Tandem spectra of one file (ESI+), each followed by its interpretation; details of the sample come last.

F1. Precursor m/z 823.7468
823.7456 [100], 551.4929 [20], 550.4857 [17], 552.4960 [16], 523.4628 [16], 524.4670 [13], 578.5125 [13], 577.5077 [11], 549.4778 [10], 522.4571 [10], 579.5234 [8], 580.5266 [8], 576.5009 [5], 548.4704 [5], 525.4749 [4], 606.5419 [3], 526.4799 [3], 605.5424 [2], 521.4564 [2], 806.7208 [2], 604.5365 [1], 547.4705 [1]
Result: Best ion formula, uncertain: C50H99N2O6+. Another ion of the same compound would help confirm this. Estimated probability 0.72. Elutes at 609 s.
Peak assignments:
521.4564 C33H61O4+
524.4670 C32H62NO4+
526.4799 C32H64NO4+
547.4705 C30H63N2O6+
549.4778 C34H63NO4+•
550.4857 C34H64NO4+
552.4960 C34H66NO4+
577.5077 C36H67NO4+•
578.5125 C36H68NO4+
580.5266 C36H70NO4+
605.5424 C34H73N2O6+
606.5419 C38H72NO4+
806.7208 C50H96NO6+ (NH3 lost)
823.7456 C50H99N2O6+ (precursor)

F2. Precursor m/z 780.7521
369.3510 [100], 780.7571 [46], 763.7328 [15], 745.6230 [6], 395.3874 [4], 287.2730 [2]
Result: Likely the lipid CE 26:1 (C53H94O2, [M+NH4]+). Estimated probability 0.74. Elutes at 741 s.
Peak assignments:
369.3510 C27H45+
395.3874 C26H51O2+
763.7328 C53H95O2+ (NH3 lost)
780.7571 C53H98NO2+ (precursor)

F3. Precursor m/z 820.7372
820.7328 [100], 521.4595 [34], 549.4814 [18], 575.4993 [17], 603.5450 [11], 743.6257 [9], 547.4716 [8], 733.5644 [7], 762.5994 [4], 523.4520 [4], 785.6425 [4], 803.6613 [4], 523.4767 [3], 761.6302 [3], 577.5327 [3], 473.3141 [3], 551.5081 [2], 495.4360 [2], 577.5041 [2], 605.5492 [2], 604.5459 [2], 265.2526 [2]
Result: The ion is C51H98NO6+. Elutes at 717 s.

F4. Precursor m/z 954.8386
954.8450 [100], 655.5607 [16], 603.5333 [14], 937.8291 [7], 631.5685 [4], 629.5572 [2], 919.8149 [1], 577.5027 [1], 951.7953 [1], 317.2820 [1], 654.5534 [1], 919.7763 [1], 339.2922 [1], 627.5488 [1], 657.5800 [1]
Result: The ion is C61H112NO6+. Elutes at 731 s.

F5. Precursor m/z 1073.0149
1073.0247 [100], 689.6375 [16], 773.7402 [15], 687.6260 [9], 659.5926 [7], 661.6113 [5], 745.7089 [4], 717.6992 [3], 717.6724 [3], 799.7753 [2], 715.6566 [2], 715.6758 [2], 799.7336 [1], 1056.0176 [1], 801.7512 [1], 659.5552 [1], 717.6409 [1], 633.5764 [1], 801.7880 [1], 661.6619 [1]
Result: The ion is C69H134NO6+. Likely class: Glycerolipids. Estimated probability 0.92. Elutes at 751 s.
Peak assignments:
661.6113 C43H81O4+
687.6260 C45H83O4+
715.6566 C47H87O4+
717.6409 C46H85O5+
717.6724 C47H89O4+
745.7089 C49H93O4+
773.7402 C51H97O4+
799.7753 C50H103O6+
1073.0247 C69H134NO6+ (precursor)

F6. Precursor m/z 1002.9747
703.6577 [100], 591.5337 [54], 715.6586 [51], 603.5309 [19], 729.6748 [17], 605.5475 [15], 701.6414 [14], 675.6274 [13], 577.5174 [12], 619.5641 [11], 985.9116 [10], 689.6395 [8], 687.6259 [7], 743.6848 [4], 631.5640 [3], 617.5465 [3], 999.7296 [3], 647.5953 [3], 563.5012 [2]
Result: Ion C65H128NO5+, likely [M+NH4]+ of C65H124O5; structure open. Estimated probability 0.71. Elutes at 697 s.
Peak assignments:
577.5174 C37H69O4+
591.5337 C38H71O4+
605.5475 C39H73O4+
619.5641 C40H75O4+
675.6274 C44H83O4+
703.6577 C46H87O4+

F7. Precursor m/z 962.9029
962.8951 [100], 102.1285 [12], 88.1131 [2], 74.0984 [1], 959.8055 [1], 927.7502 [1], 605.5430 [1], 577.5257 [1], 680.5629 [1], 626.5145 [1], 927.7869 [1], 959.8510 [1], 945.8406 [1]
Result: Best ion formula, uncertain: C61H118NO6+. The selected precursor is its M+2 isotope peak. Estimated probability 0.67. Elutes at 648 s.

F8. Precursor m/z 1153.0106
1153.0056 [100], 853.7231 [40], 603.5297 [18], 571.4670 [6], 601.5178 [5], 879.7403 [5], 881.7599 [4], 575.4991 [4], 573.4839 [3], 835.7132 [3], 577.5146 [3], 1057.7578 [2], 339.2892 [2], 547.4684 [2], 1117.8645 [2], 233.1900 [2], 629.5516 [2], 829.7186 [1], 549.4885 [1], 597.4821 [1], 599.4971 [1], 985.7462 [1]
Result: Best ion formula, uncertain: C71H135NNaO8+. Another ion of the same compound would help confirm this. Estimated probability 0.54. Elutes at 666 s.
Peak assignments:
835.7132 C53H96NaO5+
853.7231 C53H98NaO6+
879.7403 C55H100NaO6+
881.7599 C55H102NaO6+
1153.0056 C71H135NNaO8+ (precursor)

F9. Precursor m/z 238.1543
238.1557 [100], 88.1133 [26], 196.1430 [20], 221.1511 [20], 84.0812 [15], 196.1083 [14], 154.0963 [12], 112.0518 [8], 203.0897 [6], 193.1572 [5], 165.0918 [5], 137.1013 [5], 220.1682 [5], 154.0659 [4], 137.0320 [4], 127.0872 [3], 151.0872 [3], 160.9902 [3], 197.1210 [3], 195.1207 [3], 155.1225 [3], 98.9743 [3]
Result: Neutral losses: C2H2O to 196.1430, C3H6 to 196.1083. Fragments with one fitting formula: 127.0872 C6H11N2O+, 84.0812 C5H10N+. Commonly read as 84.0812 (lysine or pipecolate immonium), though other structures fit. Elutes at 732 s.

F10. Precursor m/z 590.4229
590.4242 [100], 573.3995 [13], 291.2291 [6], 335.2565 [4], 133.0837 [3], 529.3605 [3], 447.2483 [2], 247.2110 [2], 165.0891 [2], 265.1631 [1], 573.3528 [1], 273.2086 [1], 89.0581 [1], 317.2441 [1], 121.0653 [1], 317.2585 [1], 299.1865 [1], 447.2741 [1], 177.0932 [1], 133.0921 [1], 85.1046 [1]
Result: Neutral losses: NH3 to 573.3995. Fragments with one fitting formula: 121.0653 C8H9O+. Elutes at 682 s.

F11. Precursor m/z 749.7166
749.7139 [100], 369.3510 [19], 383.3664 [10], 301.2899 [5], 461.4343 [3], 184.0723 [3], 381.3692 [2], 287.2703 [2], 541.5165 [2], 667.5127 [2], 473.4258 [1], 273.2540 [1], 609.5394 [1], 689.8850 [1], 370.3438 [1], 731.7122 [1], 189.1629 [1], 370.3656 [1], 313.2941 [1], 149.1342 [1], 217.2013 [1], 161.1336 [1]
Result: Tentatively SE 28:1/24:1, CCCCCCCCC=CCCCCCCCCCCCCCC(=O)OC1CCC2(C)C(=CCC3C2CCC2(C)C(C(C)CCC(C)C(C)C)CCC32)C1 or a related isomer (C52H92O2, [M+H]+). Estimated probability 0.58. Elutes at 733 s.
Candidates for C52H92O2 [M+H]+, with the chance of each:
SE 28:1/24:1, CCCCCCCCC=CCCCCCCCCCCCCCC(=O)OC1CCC2(C)C(=CCC3C2CCC2(C)C(C(C)CCC(C)C(C)C)CCC32)C1, p=0.25
CCCCCCCCCCCCCCCCCCCCCCCC(=O)OC1CCC2(C)C(=CCC3C2CCC2(C)C(C(C)C=CC(C)C(C)C)CCC32)C1, p=0.16
CCCCCCCCCCCC=CCCCCCCCCCC(=O)OC1CCC2(C)C(=CCC3C2CCC2(C)C(C(C)CCC(CC)C(C)C)CCC32)C1, p=0.06
CCCCCCCCCCCCCCCCCCCCCCC(=O)OC1CCC2(C)C(=CCC3C2CCC2(C)C(C(C)C=CC(CC)C(C)C)CCC32)C1, p=0.06
not listed, p=0.47
Peak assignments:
161.1336 C12H17+
189.1629 C14H21+
301.2899 C22H37+
369.3510 C27H45+
383.3664 C28H47+
461.4343 C31H57O2+
749.7139 C52H93O2+ (precursor)

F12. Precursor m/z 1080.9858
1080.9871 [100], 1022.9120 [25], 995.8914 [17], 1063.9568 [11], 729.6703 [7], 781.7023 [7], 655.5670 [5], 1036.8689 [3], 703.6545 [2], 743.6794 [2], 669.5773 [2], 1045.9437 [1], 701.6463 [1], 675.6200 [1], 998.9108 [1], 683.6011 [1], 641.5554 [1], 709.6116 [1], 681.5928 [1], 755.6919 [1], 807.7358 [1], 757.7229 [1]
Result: Best ion formula, uncertain: C70H130NO6+. Estimated probability 0.77. Elutes at 710 s.
Peak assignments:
655.5670 C43H75O4+
669.5773 C44H77O4+
701.6463 C46H85O4+
781.7023 C52H93O4+
995.8914 C64H117NO6+•
1022.9120 C66H120NO6+ (C4H10 lost)
1063.9568 C70H127O6+ (NH3 lost)
1080.9871 C70H130NO6+ (precursor)

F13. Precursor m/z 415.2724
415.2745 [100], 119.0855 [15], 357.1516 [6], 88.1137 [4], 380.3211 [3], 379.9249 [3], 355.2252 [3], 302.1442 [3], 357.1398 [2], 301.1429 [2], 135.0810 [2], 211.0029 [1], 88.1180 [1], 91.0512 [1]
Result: Fragments with one fitting formula: 135.0810 C9H11O+, 119.0855 C9H11+. Elutes at 727 s.

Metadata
Organism or sample type: Homo sapiens
Treatment: oleic acid 200 uM
Strain: HuH-7 Lok
Medium: delipidated serum DMEM
Time: 24 h
Method: positive mode QTOF lipidomics
Material: cultured hepatoma cells
Genotype: non-targeting shRNA control
Dataset: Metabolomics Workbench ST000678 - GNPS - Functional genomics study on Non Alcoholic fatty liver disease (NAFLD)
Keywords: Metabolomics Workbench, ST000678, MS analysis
